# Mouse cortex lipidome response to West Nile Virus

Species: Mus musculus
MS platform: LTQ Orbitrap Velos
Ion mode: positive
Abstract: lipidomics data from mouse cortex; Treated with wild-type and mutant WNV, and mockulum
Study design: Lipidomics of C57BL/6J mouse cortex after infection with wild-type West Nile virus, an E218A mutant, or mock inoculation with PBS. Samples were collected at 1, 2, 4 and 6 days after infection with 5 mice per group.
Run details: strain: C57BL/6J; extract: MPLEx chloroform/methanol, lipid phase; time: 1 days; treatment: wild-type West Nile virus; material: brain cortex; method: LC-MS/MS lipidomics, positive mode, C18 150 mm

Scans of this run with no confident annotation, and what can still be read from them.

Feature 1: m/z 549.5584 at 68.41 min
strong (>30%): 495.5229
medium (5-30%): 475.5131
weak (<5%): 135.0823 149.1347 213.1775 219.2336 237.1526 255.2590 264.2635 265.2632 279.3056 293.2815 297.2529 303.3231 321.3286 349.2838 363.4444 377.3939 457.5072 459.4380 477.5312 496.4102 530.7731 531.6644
Tentative composition C37H73O2+. A better scan would help confirm this.

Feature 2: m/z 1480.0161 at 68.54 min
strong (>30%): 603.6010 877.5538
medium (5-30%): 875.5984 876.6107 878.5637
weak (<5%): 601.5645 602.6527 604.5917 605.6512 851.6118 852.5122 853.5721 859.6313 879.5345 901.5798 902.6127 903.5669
Tentative composition C81H150NaO17P2+. A better scan would help confirm this. Some main peaks are unassigned, so the spectrum may be mixed.

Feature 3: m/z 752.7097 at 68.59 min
strong (>30%): 361.2727 [C23H37O3+] 389.3045 [C25H41O3+] 392.2923
medium (5-30%): 91.0541 [C7H7+] 93.0700 [C7H9+] 95.0854 [C7H11+] 97.1009 [C7H13+] 105.0700 [C8H9+] 107.0853 [C8H11+] 109.1010 [C8H13+] 119.0853 [C9H11+] 121.1011 [C9H13+] 123.1164 [C9H15+] 129.0544 [C6H9O3+] 131.0853 [C10H11+] 133.1011 [C10H13+] 135.1165 [C10H15+] 137.1319 [C10H17+] 164.0077 203.1785 [C15H23+] 257.2107 [C15H29O3+] 269.2391 294.3150 [C20H40N+] 311.2573 [C19H35O3+] 364.2592 479.4086 479.4813 [C32H63O2+] 734.7417
Tentative composition C47H94NO5+. A better scan would help confirm this. Confidence 0.81.

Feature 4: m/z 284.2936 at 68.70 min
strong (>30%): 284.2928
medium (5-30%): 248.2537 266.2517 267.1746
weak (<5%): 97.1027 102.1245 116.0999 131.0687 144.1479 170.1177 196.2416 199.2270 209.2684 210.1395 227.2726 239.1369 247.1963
Ion formula C18H38NO+; adduct and structure open.

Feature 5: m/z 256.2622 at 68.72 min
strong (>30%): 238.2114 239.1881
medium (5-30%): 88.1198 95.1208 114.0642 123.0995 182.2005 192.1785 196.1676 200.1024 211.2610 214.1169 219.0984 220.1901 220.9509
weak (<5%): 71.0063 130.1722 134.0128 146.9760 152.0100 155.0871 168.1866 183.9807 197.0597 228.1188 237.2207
Tentative composition C16H34NO+. Some main peaks are unassigned, so the spectrum may be mixed.

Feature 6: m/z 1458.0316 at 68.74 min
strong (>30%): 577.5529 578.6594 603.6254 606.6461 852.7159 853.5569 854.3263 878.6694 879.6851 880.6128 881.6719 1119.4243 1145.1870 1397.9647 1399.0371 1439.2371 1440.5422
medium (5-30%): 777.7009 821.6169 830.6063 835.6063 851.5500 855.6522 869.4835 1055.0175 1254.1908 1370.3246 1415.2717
Tentative composition C81H151O17P2+. This ion alone may not settle the call. Some main peaks are unassigned, so the spectrum may be mixed.

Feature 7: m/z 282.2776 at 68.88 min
strong (>30%): 247.2416 [C18H31+ loss of H2O + NH3] 265.2522 [C18H33O+ loss of NH3] 282.2788 [C18H36NO+ (precursor)]
medium (5-30%): 95.0855 [C7H11+] 97.1011 [C7H13+] 100.0756 [C5H10NO+] 109.1011 [C8H13+] 111.0803 [C7H11O+] 111.1168 [C8H15+] 114.0912 [C6H12NO+] 121.1010 [C9H13+] 123.1166 [C9H15+] 125.0959 [C8H13O+] 128.1068 [C7H14NO+] 135.1166 [C10H15+] 142.1223 [C8H16NO+] 149.1323 [C11H17+] 156.1381 [C9H18NO+] 163.1479
weak (<5%): 97.0647 [C6H9O+] 125.1324 [C9H17+] 139.1114 [C9H15O+] 153.1273 [C10H17O+] 170.1537 [C10H20NO+] 177.1634 184.1693 [C11H22NO+ loss of C7H14] 191.1791 198.1849 [C12H24NO+ loss of C6H12]
Tentatively the lipid FA 18:1 amide (C18H35NO, [M+H]+). Confidence 0.50.

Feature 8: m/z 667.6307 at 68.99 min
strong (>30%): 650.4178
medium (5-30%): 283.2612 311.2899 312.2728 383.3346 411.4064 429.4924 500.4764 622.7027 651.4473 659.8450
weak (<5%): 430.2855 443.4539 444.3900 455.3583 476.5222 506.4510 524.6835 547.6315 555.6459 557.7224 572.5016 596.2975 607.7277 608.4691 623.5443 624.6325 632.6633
Ion formula C41H83N2O4+; adduct and structure open. A better scan would help confirm this.

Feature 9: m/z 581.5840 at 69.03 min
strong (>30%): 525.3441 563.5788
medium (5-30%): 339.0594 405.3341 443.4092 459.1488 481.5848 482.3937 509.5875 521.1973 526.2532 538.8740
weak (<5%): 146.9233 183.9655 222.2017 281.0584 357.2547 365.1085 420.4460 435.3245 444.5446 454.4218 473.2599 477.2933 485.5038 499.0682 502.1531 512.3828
Tentative composition C38H77O3+.

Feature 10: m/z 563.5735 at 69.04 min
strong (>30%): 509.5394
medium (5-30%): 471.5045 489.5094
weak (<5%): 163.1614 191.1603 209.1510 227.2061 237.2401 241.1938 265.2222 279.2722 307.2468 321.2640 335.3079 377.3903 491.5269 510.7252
Tentative composition C38H75O2+. This ion alone may not settle the call.

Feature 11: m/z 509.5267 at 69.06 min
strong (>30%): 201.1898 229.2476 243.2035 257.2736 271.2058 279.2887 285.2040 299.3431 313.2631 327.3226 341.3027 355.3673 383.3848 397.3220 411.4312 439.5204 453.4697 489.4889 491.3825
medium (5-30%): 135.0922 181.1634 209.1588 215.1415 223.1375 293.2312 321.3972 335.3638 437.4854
Tentative composition C34H69O2+. Some main peaks are unassigned, so the spectrum may be mixed.

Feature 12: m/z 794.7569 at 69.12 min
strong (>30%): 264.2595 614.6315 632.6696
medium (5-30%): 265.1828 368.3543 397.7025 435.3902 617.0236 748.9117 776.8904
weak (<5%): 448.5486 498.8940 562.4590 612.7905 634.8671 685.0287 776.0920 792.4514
Tentative composition C50H100NO5+. A better scan would help confirm this.

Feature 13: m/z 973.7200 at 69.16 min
strong (>30%): 645.4841 973.7227 [C63H98NaO6+ (precursor)]
medium (5-30%): 351.2286 [C22H32NaO2+] 623.5016 695.5013 717.4833 [C47H66NaO4+]
weak (<5%): 91.0541 [C7H7+] 93.0697 [C7H9+] 95.0854 [C7H11+] 105.0697 [C8H9+] 107.0854 109.1010 [C8H13+] 117.0697 [C9H9+] 119.0853 [C9H11+] 121.1010 123.1162 131.0853 [C10H11+] 133.1010 143.0849 145.1008 147.1168 159.1163 171.1160 173.1321 201.1639 239.2363 313.2720 330.0648
Tentative composition C63H98NaO6+.

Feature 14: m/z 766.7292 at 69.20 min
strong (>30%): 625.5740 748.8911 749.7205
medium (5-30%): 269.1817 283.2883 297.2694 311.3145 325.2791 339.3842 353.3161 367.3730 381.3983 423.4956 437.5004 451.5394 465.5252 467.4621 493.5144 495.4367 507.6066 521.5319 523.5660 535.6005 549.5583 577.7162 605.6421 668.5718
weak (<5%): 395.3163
Tentative composition C48H96NO5+. A better scan would help confirm this.

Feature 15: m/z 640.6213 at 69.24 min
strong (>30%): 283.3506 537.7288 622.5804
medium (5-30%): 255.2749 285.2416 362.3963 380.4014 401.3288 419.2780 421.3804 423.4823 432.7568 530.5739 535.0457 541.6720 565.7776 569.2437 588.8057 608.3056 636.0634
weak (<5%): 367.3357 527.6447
Tentative composition C40H82NO4+. A better scan would help confirm this.

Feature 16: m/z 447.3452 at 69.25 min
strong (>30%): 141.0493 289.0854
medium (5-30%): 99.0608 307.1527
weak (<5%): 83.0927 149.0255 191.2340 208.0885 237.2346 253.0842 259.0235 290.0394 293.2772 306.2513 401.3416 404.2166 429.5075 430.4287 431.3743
Tentative composition C28H47O4+. A better scan would help confirm this. Some main peaks are unassigned, so the spectrum may be mixed.

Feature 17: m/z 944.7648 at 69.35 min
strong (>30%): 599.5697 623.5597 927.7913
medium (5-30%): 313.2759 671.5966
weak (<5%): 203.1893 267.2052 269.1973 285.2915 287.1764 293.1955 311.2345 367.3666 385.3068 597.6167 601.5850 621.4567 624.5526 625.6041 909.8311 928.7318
Ion formula C61H102NO6+; adduct and structure open. A better scan would help confirm this. Some main peaks are unassigned, so the spectrum may be mixed.

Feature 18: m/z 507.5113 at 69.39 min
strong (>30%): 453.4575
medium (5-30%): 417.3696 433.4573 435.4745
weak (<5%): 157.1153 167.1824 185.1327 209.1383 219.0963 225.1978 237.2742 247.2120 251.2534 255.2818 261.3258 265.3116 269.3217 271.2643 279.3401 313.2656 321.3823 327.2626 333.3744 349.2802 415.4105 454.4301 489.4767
Tentative composition C34H67O2+. A better scan would help confirm this. Some main peaks are unassigned, so the spectrum may be mixed.

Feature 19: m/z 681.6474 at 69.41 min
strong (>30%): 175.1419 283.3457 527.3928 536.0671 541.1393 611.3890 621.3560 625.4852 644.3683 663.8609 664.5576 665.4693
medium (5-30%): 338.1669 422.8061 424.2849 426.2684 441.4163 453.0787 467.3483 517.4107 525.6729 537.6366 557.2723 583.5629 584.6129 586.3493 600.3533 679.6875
Tentative composition C42H85N2O4+. A better scan would help confirm this.
